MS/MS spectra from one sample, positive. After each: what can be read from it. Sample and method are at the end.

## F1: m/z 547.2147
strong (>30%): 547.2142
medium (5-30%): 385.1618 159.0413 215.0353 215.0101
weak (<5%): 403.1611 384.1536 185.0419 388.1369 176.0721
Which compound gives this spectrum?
Tentative composition C26H36NaO11+. Elutes at 1.9 min.
Peak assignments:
159.0413: C8H8NaO2+
185.0419: C6H10NaO5+
384.1536: C20H25NaO6+•
385.1618: C20H26NaO6+
388.1369: C17H24O10+•
547.2142: C26H36NaO11+ precursor

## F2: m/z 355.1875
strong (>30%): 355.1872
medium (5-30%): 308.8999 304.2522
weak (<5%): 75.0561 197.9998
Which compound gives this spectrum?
Tentative composition C20H28NaO4+. Elutes at 6.1 min.

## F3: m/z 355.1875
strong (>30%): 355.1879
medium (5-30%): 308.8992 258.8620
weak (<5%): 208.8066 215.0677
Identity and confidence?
Tentative composition C20H28NaO4+. Elutes at 6.4 min.

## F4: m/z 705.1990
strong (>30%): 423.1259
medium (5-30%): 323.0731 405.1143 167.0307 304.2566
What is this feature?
Tentatively COc1cc(C=CC(=O)OCC2OC(OC3(CO)OC(CO)C(O)C3OC(=O)c3ccc(O)cc3)C(O)C(O)C2O)cc(OC)c1OC or a related isomer (C31H38O17, [M+Na]+). Class: Cinnamic acids and derivatives. Elutes at 3.1 min.
Chance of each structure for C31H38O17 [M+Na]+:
Tenuifoliside A, COc1cc(C=CC(=O)OC2C(O)C(CO)OC2(CO)OC2OC(COC(=O)c3ccc(O)cc3)C(O)C(O)C2O)cc(OC)c1OC: 29%
COc1cc(C=CC(=O)OCC2OC(OC3(CO)OC(CO)C(O)C3OC(=O)c3ccc(O)cc3)C(O)C(O)C2O)cc(OC)c1OC: 11%
not listed: 60%
Peak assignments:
167.0307: C6H8NaO4+
323.0731: C13H16NaO8+
405.1143: C18H22NaO9+
423.1259: C18H24NaO10+

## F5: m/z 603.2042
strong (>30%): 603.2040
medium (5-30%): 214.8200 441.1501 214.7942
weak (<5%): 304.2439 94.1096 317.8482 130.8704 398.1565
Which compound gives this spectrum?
Tentative composition C28H36NaO13+. Elutes at 2.1 min.

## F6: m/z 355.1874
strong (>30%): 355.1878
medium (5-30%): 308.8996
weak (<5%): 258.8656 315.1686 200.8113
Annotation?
Tentative composition C20H28NaO4+. Elutes at 6.3 min.

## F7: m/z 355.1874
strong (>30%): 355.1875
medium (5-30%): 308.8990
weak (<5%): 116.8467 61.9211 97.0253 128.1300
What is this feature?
Tentative composition C20H28NaO4+. Elutes at 6.2 min.

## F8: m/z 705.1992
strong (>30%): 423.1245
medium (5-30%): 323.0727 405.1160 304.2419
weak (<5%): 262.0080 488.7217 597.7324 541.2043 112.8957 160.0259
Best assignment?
Ion formula C31H38NaO17+; adduct and structure open. Elutes at 3.2 min.

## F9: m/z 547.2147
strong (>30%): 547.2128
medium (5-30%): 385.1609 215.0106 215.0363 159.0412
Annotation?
Ion C26H36NaO11+, likely [M+Na]+ of C26H36O11; structure open. Elutes at 1.9 min.
Peak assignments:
159.0412: C8H8NaO2+
385.1609: C20H26NaO6+
547.2128: C26H36NaO11+ precursor

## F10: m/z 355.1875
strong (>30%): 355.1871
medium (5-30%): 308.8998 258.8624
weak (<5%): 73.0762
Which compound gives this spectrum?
Tentative composition C20H28NaO4+. Elutes at 6.3 min.

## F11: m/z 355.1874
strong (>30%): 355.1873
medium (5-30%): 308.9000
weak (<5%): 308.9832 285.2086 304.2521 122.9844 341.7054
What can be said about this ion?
Tentative composition C20H28NaO4+. Elutes at 6.1 min.

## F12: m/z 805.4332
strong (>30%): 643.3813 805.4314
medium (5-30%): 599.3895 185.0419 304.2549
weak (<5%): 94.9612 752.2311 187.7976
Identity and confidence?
Ion C41H66NaO14+, likely [M+Na]+ of C41H66O14; structure open. Elutes at 3.3 min.
Chance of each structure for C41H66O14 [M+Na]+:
Ilekudinoside D, CC1CCC2(C(=O)OC3OC(CO)C(O)C(O)C3O)CCC3(C)C(=CCC4C5(C)CCC(OC6OCC(O)C(O)C6O)C(C)(CO)C5CCC43C)C2C1(C)O: 9%
CC1(C)CCC2(C(=O)OC3OC(CO)C(O)C(O)C3O)C(O)CC3(C)C(=CCC4C5(C)CCC(OC6OCC(O)C(O)C6O)C(C)(CO)C5CCC43C)C2C1: 3%
not listed: 88%
Peak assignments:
185.0419: C6H10NaO5+
643.3813: C35H56NaO9+
805.4314: C41H66NaO14+ precursor

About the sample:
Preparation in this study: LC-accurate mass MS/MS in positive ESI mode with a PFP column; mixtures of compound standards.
Run details: material: mixture of reference compounds (metabolites and exposome chemicals); run type: standard; method: positive ESI, PFP column
Title: 2022 CASMI Contest - Raw Data
